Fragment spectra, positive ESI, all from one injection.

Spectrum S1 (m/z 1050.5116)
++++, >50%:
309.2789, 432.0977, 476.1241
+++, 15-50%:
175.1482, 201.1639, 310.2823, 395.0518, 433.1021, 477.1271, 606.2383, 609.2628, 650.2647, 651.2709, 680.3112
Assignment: No formula scored well. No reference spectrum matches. RT 9.2 min.

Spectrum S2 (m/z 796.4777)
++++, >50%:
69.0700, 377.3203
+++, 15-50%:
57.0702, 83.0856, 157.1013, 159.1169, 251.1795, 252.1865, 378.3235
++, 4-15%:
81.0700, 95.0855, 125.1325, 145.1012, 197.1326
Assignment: By mass alone: 159.1169 C12H15+, 157.1013 C12H13+, 145.1012 C11H13+, 125.1325 C9H17+, 95.0855 C7H11+, 83.0856 C6H11+, 81.0700 C6H9+, 69.0700 C5H9+, 57.0702 C4H9+. No formula scored well. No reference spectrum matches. RT 9.3 min.

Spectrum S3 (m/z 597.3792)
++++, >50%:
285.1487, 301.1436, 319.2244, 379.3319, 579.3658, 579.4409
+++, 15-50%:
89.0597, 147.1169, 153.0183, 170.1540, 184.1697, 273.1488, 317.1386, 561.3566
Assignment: By mass alone: 170.1540 C10H20NO+, 147.1169 C11H15+, 89.0597 C4H9O2+. Often a marker: 89.0597 (polyethylene glycol unit); isomers are possible. No formula scored well. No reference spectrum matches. RT 9.4 min.

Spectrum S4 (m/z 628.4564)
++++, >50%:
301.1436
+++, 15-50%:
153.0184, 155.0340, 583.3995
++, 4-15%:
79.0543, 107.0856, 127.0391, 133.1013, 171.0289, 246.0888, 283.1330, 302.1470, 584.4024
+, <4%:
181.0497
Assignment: Neutral losses: C2H7N to 583.3995. Tentative formulas, best first: C38H62NO6+ (score 0.66, explains 91%). Under C38H62NO6+: peaks explained: 583.3995 C36H55O6+, 301.1436 C18H21O4+, 283.1330 C18H19O3+, 171.0289 C7H7O5+, 155.0340 C7H7O4+, 153.0184 C7H5O4+, 133.1013 C10H13+, 127.0391 C6H7O3+, 107.0856 C8H11+, 79.0543 C6H7+. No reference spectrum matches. RT 9.7 min.

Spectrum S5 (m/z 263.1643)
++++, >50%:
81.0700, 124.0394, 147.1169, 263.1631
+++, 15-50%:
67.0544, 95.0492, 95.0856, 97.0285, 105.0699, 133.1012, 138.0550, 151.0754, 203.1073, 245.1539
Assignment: The ion is C16H23O3+. RT 10.3 min.
Annotated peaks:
  263.1631: precursor
  245.1539: C16H21O2+ (H2O lost)
  203.1073: C13H15O2+ (C3H8O lost)
  151.0754: C9H11O2+ (C7H12O lost)
  147.1169: C11H15+ (C5H8O3 lost)
  133.1012: C10H13+ (C6H10O3 lost)
  105.0699: C8H9+ (C8H14O3 lost)
  97.0285: C5H5O2+ (C11H18O lost)
  95.0856: C7H11+ (C9H12O3 lost)
  95.0492: C6H7O+ (C10H16O2 lost)
  81.0700: C6H9+ (C10H14O3 lost)
  67.0544: C5H7+ (C11H16O3 lost)
Candidates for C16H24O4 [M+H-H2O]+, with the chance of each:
  CC1CCCC=CC2CC(O)CC2C(O)C=CC(=O)O1 (28%)
  not listed (72%)

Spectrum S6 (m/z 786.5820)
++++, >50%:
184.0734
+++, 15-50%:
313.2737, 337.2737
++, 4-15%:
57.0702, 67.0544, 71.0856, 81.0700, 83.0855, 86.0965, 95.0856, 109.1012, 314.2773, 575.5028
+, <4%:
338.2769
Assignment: By mass alone: 109.1012 C8H13+, 95.0856 C7H11+, 86.0965 C5H12N+, 81.0700 C6H9+, 57.0702 C4H9+. No formula scored well. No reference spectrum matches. RT 10.4 min.

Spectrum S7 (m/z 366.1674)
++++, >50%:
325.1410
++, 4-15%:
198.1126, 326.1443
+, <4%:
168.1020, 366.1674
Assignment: Tentative composition C20H25NNaO4+. RT 10.4 min.
Annotated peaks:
  366.1674: precursor
  325.1410: C18H22NaO4+ (C2H3N lost)
  198.1126: C10H16NO3+ (C10H9NaO lost)

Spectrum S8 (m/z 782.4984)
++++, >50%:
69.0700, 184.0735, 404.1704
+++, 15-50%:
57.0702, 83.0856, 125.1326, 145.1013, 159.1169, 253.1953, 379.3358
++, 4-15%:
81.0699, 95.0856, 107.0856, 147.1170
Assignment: By mass alone: 159.1169 C12H15+, 147.1170 C11H15+, 145.1013 C11H13+, 125.1326 C9H17+, 107.0856 C8H11+, 95.0856 C7H11+, 83.0856 C6H11+, 81.0699 C6H9+, 69.0700 C5H9+, 57.0702 C4H9+. No formula scored well. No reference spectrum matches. RT 10.5 min.

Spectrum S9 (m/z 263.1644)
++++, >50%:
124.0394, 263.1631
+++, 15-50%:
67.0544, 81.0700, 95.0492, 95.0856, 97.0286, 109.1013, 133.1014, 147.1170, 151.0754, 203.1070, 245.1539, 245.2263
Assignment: The ion is C16H23O3+. RT 11.1 min.
Annotated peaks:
  263.1631: precursor
  245.1539: C16H21O2+ (H2O lost)
  203.1070: C13H15O2+ (C3H8O lost)
  151.0754: C9H11O2+ (C7H12O lost)
  147.1170: C11H15+ (C5H8O3 lost)
  133.1014: C10H13+ (C6H10O3 lost)
  109.1013: C8H13+ (C8H10O3 lost)
  97.0286: C5H5O2+ (C11H18O lost)
  95.0856: C7H11+ (C9H12O3 lost)
  95.0492: C6H7O+ (C10H16O2 lost)
  81.0700: C6H9+ (C10H14O3 lost)
  67.0544: C5H7+ (C11H16O3 lost)
Candidates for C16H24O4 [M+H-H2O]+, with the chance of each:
  CC1CCCC=CC2CC(O)CC2C(O)C=CC(=O)O1 (28%)
  not listed (72%)

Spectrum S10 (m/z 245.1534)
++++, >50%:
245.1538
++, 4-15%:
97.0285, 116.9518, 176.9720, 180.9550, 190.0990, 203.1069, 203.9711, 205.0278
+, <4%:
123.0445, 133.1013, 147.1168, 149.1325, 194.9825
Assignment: Neutral losses: C3H6 to 203.1069. By mass alone: 149.1325 C11H17+, 147.1168 C11H15+, 133.1013 C10H13+, 123.0445 C7H7O2+, 97.0285 C5H5O2+. No formula scored well. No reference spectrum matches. RT 12.2 min.

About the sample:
Sample origin: Alternaria
MS platform: Q Exactive
Extract: ethyl acetate
Material: fungal culture extract
Method: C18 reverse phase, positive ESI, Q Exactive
Time: 3 weeks
Study: Chemical and Genetic Fungal Diversity
